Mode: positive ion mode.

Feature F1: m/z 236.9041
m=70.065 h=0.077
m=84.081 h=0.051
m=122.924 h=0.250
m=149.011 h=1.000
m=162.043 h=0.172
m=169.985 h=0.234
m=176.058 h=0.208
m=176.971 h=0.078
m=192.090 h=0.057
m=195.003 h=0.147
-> No confident match or formula. RT 0.2 min.

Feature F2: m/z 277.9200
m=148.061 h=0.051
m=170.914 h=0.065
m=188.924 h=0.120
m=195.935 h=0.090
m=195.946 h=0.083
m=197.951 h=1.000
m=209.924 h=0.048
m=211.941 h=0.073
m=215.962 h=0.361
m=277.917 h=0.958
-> Likely inorganic or metal-containing ion. RT 0.3 min.

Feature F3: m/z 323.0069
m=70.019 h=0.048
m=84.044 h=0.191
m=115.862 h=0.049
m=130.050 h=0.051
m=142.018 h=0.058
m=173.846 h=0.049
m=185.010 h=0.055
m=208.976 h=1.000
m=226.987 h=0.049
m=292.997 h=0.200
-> Ranked ion formulas (unconfirmed): C7H13N2NaO7PS+ 0.24. Losses from the precursor: CH2O to 292.997. Fragments with one fitting formula: 84.044 C4H6NO+. RT 0.4 min.

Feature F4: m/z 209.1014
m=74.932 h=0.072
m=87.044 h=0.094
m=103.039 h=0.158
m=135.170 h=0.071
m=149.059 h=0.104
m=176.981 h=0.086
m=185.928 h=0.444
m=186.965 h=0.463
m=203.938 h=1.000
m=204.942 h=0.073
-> Best ion formula, uncertain: C8H17O6+. The call may need more than this one scan. Some main peaks are unassigned, so the spectrum may be mixed. RT 0.6 min.

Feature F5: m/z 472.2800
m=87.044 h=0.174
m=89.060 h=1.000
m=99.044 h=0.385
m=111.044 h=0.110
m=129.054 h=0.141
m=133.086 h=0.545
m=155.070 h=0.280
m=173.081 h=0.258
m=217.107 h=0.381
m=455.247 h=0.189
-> Ranked ion formulas (unconfirmed): C24H43NO6P+ 0.38. Fragments with one fitting formula: 155.070 C8H11O3+, 133.086 C6H13O3+, 111.044 C6H7O2+, 99.044 C5H7O2+, 89.060 C4H9O2+, 87.044 C4H7O2+. RT 2.6 min.

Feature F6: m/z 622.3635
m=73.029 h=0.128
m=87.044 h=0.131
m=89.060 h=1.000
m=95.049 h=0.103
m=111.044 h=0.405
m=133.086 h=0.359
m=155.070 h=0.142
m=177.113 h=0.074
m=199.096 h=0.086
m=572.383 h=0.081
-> Fragments with one fitting formula: 155.070 C8H11O3+, 133.086 C6H13O3+, 111.044 C6H7O2+, 95.049 C6H7O+, 89.060 C4H9O2+, 87.044 C4H7O2+, 73.029 C3H5O2+. RT 2.7 min.

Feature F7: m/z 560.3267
m=89.060 h=0.423 "C4H9O2+"
m=98.933 h=0.046
m=111.044 h=0.076 "C6H7O2+"
m=133.086 h=0.309 "C6H13O3+"
m=155.070 h=0.429 "C8H11O3+"
m=173.080 h=1.000 "C8H13O4+"
m=187.086 h=0.045
m=206.234 h=0.047
m=217.107 h=0.099 "C10H17O5+"
m=261.133 h=0.081 "C12H21O6+"
-> [M+NH4]+ of C24H46O13; a weak lead is O=C(O)CCCCC(=O)OCCOCCOCCOCCOCCOCCOCCOCCOCCO or something close to it. RT 3.4 min.
Possible structures for C24H46O13 [M+NH4]+ (probability): 41% O=C(O)CCCCC(=O)OCCOCCOCCOCCOCCOCCOCCOCCOCCO | 59% none of these

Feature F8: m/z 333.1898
m=83.085 h=0.219 "C6H11+"
m=95.085 h=0.093 "C7H11+"
m=99.044 h=0.216 "C5H7O2+"
m=111.080 h=0.103 "C7H11O+"
m=121.065 h=0.071 "C8H9O+"
m=183.101 h=0.381 "C10H15O3+ (loss of C6H14O4)"
m=201.112 h=1.000 "C10H17O4+ (loss of C6H12O3)"
m=245.138 h=0.343 "C12H21O5+ (loss of C4H8O2)"
m=289.163 h=0.079 "C14H25O6+ (loss of C2H4O)"
m=333.190 h=0.099 "C16H29O7+ precursor"
-> C16H29O7+; most likely C16H28O7 as [M+H]+. No structure assigned. RT 3.4 min.
Possible structures for C16H28O7 [M+H]+ (probability): 19% O=C1CCCCCCC(=O)OCCOCCOCCOCCO1 (in silico) | 81% none of these

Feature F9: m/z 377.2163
m=73.028 h=0.057 "C3H5O2+"
m=83.085 h=0.154 "C6H11+"
m=99.044 h=0.240 "C5H7O2+"
m=111.080 h=0.056 "C7H11O+"
m=139.075 h=0.054 "C8H11O2+"
m=165.090 h=0.055 "C10H13O2+"
m=183.102 h=0.255 "C10H15O3+ (loss of C8H18O5)"
m=201.112 h=1.000 "C10H17O4+ (loss of C8H16O4)"
m=245.138 h=0.437 "C12H21O5+ (loss of C6H12O3)"
m=289.163 h=0.225 "C14H25O6+ (loss of C4H8O2)"
-> C18H33O8+; most likely C18H32O8 as [M+H]+. No structure assigned. RT 3.5 min.

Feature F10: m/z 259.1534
m=55.055 h=0.106 "C4H7+"
m=67.055 h=0.115 "C5H7+ (loss of C8H16O5)"
m=83.086 h=0.110 "C6H11+ (loss of C7H12O5)"
m=97.101 h=0.332 "C7H13+ (loss of C6H10O5)"
m=99.044 h=0.100 "C5H7O2+ (loss of C8H16O3)"
m=107.085 h=0.106 "C8H11+ (loss of C5H12O5)"
m=125.096 h=0.293 "C8H13O+ (loss of C5H10O4)"
m=197.117 h=0.085 "C11H17O3+ (loss of C2H6O2)"
m=215.128 h=1.000 "C11H19O4+ (loss of C2H4O)"
m=259.153 h=0.970 "C13H23O5+ precursor"
-> Tentatively 1,4,7-trioxacyclohexadecane-8,16-dione, O=C1CCCCCCCC(=O)OCCOCCO1 (C13H22O5, [M+H]+). RT 3.6 min.
Possible structures (probability): 54% 1,4,7-trioxacyclohexadecane-8,16-dione, O=C1CCCCCCCC(=O)OCCOCCO1 as [M+H]+ | 5% 9-[2-(2-hydroxyethoxy)ethoxy]-9-oxononanoic acid, O=C(O)CCCCCCCC(=O)OCCOCCO as [M+H-H2O]+ | 4% bis(2-hydroxyethyl) nonanedioate, O=C(CCCCCCCC(=O)OCCO)OCCO as [M+H-H2O]+ | 37% none of these

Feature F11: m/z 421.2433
m=83.085 h=0.211 "C6H11+"
m=89.060 h=0.076 "C4H9O2+"
m=99.044 h=0.111 "C5H7O2+"
m=111.080 h=0.075 "C7H11O+"
m=139.075 h=0.053 "C8H11O2+"
m=183.101 h=0.310 "C10H15O3+"
m=201.112 h=1.000 "C10H17O4+"
m=245.138 h=0.312 "C12H21O5+ (loss of C8H16O4)"
m=287.748 h=0.058
m=289.164 h=0.210 "C14H25O6+ (loss of C6H12O3)"
-> C20H37O9+; most likely C20H36O9 as [M+H]+. No structure assigned. RT 3.6 min.
Possible structures for C20H36O9 [M+H]+ (probability): 13% O=C1CCCCCCC(=O)OCCOCCOCCOCCOCCOCCO1 (in silico) | 87% none of these

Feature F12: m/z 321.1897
m=180.232 h=0.266
m=215.128 h=1.000 "C11H19O4+ (loss of C4H10O3)"
m=242.852 h=0.250
-> Best ion formula, uncertain: C15H29O7+. RT 3.7 min.

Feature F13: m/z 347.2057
m=89.060 h=0.116 "C4H9O2+"
m=97.101 h=0.178 "C7H13+"
m=99.044 h=0.252 "C5H7O2+"
m=107.085 h=0.057 "C8H11+"
m=125.096 h=0.183 "C8H13O+"
m=197.117 h=0.205 "C11H17O3+ (loss of C6H14O4)"
m=215.128 h=1.000 "C11H19O4+ (loss of C6H12O3)"
m=216.131 h=0.058
m=259.153 h=0.314 "C13H23O5+ (loss of C4H8O2)"
m=303.180 h=0.100 "C15H27O6+ (loss of C2H4O)"
-> C17H31O7+; most likely C17H30O7 as [M+H]+. No structure assigned. RT 3.8 min.
Possible structures (probability): 48% 1,4,7,10,13-pentaoxacyclodocosane-14,22-dione, O=C1CCCCCCCC(=O)OCCOCCOCCOCCO1 as [M+H]+ | 10% bis[2-(2-hydroxyethoxy)ethyl] nonanedioate, O=C(CCCCCCCC(=O)OCCOCCO)OCCOCCO as [M+H-H2O]+ | 42% none of these

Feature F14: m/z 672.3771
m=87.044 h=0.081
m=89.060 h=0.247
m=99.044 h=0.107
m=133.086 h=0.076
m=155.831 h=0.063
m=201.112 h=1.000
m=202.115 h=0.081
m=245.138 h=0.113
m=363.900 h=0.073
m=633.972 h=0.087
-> Ranked ion formulas (unconfirmed): C30H58NO15+ 0.68. Assuming C30H58NO15+: peaks explained: 245.138 C12H21O5+, 201.112 C10H17O4+, 133.086 C6H13O3+, 99.044 C5H7O2+, 89.060 C4H9O2+, 87.044 C4H7O2+. RT 3.8 min.

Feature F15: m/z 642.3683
m=87.044 h=0.064 "C4H7O2+"
m=89.060 h=0.128 "C4H9O2+"
m=97.101 h=0.062 "C7H13+"
m=99.044 h=0.134 "C5H7O2+"
m=111.044 h=0.081 "C6H7O2+"
m=125.096 h=0.076 "C8H13O+"
m=215.128 h=1.000 "C11H19O4+"
m=216.131 h=0.060
m=259.153 h=0.141 "C13H23O5+"
m=303.179 h=0.072 "C15H27O6+"
-> Best ion formula, uncertain: C29H56NO14+. RT 4.0 min.

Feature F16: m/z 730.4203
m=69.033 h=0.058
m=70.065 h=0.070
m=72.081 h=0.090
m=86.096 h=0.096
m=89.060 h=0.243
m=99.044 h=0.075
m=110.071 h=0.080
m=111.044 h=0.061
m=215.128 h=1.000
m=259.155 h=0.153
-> Ranked ion formulas (unconfirmed): C33H64NO16+ 0.39. Fragments with one fitting formula: 111.044 C6H7O2+, 110.071 C5H8N3+, 99.044 C5H7O2+, 89.060 C4H9O2+, 86.096 C5H12N+, 72.081 C4H10N+, 70.065 C4H8N+, 69.033 C4H5O+. RT 4.1 min.

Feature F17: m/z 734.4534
m=70.065 h=0.077
m=86.096 h=0.081
m=89.060 h=0.423 "C4H9O2+"
m=133.085 h=0.141 "C6H13O3+"
m=201.914 h=0.075
m=215.128 h=1.000 "C11H19O4+"
m=217.809 h=0.066
m=259.154 h=0.100 "C13H23O5+"
m=261.109 h=0.070
m=303.181 h=0.113 "C18H25NO3+•"
-> C33H68NO16+; most likely C33H64O16 as [M+NH4]+. No structure assigned. RT 4.2 min.

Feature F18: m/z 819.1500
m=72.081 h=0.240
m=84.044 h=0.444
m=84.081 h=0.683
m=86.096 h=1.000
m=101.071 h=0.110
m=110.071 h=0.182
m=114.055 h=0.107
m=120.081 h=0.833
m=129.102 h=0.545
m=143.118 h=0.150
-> Fragments with one fitting formula: 143.118 C7H15N2O+, 129.102 C6H13N2O+, 120.081 C8H10N+, 114.055 C5H8NO2+, 110.071 C5H8N3+, 101.071 C4H9N2O+, 86.096 C5H12N+, 84.081 C5H10N+, 84.044 C4H6NO+, 72.081 C4H10N+. RT 4.2 min.

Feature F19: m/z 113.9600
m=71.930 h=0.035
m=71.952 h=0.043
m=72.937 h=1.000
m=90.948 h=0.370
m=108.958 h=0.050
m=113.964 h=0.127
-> Likely inorganic or metal-containing ion. RT 4.5 min.

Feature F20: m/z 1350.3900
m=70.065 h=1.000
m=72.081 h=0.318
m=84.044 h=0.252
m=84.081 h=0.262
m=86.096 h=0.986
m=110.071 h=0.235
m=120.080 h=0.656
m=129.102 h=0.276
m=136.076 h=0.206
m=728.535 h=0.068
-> Fragments with one fitting formula: 136.076 C8H10NO+, 129.102 C6H13N2O+, 120.080 C8H10N+, 110.071 C5H8N3+, 86.096 C5H12N+, 84.081 C5H10N+, 84.044 C4H6NO+, 72.081 C4H10N+, 70.065 C4H8N+. RT 4.8 min.

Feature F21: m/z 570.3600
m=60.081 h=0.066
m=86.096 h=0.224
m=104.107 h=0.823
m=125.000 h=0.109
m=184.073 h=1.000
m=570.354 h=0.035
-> Fragments with one fitting formula: 104.107 C5H14NO+, 86.096 C5H12N+, 60.081 C3H10N+. RT 6.2 min.

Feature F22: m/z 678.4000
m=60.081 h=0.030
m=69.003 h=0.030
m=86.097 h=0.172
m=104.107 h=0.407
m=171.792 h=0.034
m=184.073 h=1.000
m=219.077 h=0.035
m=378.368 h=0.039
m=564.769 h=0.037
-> Fragments with one fitting formula: 104.107 C5H14NO+, 86.097 C5H12N+. RT 6.4 min.

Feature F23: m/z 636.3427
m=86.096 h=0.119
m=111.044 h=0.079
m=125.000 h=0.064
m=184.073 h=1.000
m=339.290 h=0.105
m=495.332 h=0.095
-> Fragments with one fitting formula: 111.044 C6H7O2+, 86.096 C5H12N+. RT 6.5 min.

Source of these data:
Sample origin: Mus musculus
Mass spectrometer: Q Exactive
Study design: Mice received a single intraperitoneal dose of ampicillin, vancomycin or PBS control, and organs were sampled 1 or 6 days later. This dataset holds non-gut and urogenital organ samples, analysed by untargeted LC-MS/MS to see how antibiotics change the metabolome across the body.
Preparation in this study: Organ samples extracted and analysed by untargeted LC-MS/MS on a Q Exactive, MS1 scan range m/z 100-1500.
Sample: material: heart; sex: female
Project: ABX 3D Mouse Plates 22-28
MassIVE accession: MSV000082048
